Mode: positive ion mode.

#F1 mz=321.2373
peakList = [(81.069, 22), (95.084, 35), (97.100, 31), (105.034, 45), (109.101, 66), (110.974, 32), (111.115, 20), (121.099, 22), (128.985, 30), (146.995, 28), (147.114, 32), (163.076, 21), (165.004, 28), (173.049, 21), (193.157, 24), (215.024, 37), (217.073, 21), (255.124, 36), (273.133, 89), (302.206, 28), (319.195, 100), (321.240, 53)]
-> Low-mass fragments fit 111.115 C8H15+, 97.100 C7H13+. It comes off at 6.8 min.

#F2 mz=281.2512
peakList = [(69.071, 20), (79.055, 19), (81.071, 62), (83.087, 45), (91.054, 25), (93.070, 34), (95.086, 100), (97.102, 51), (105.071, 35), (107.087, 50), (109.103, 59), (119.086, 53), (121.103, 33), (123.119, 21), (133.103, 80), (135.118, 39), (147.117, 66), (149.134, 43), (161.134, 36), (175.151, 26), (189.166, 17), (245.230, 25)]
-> Best ion formula, uncertain: C18H33O2+. It comes off at 6.9 min.
Peaks: 69.071 C5H9+ | 79.055 C6H7+ | 81.071 C6H9+ | 83.087 C6H11+ | 91.054 C7H7+ | 93.070 C7H9+ | 95.086 C7H11+ | 97.102 C7H13+ | 105.071 C8H9+ | 107.087 C8H11+ | 109.103 C8H13+ | 119.086 C9H11+ | 121.103 C9H13+ | 123.119 C9H15+ | 135.118 C10H15+ | 147.117 C11H15+ | 149.134 C11H17+

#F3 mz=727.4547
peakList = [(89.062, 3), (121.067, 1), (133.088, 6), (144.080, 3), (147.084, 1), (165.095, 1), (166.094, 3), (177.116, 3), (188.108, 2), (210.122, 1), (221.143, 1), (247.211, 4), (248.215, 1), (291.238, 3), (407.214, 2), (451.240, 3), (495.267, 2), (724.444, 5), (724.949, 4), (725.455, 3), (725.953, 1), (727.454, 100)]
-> Low-mass fragments fit 89.062 C4H9O2+. It comes off at 6.9 min.

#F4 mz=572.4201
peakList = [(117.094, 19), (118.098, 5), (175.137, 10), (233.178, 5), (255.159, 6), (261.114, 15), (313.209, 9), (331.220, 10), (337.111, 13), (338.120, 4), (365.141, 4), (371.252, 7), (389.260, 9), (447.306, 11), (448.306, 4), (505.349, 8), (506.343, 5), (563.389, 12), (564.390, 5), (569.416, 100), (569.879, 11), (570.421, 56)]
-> Best ion formula, uncertain: C31H58NO8+. The call may need more than this one scan. Much of the strong signal is not assigned to this ion. It comes off at 8.1 min.

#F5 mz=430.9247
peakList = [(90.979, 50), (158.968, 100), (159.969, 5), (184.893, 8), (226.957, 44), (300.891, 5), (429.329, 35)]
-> Likely inorganic or metal-containing ion. It comes off at 9.7 min.

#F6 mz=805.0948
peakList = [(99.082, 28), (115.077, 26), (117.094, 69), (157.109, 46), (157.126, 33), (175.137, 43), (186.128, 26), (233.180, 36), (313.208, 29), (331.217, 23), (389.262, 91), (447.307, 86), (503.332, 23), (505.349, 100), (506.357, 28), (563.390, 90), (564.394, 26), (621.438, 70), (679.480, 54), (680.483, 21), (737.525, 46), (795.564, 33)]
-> Low-mass fragments fit 115.077 C6H11O2+, 99.082 C6H11O+. It comes off at 9.8 min.

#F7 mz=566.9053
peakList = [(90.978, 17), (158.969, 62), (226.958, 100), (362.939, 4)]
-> Likely inorganic or metal-containing ion. It comes off at 11.3 min.

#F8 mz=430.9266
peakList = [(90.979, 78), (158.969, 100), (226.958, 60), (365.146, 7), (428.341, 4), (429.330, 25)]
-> Likely inorganic or metal-containing ion. It comes off at 11.5 min.

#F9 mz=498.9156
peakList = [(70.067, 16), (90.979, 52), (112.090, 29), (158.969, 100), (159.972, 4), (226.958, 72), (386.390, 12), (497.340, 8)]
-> Likely inorganic or metal-containing ion. It comes off at 11.5 min.

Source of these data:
Sample origin: Homo sapiens
Mass spectrometer: impact
Study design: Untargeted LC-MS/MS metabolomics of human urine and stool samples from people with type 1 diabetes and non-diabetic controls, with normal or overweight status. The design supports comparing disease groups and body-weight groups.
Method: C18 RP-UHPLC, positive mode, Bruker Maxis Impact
Material: Urine
Title: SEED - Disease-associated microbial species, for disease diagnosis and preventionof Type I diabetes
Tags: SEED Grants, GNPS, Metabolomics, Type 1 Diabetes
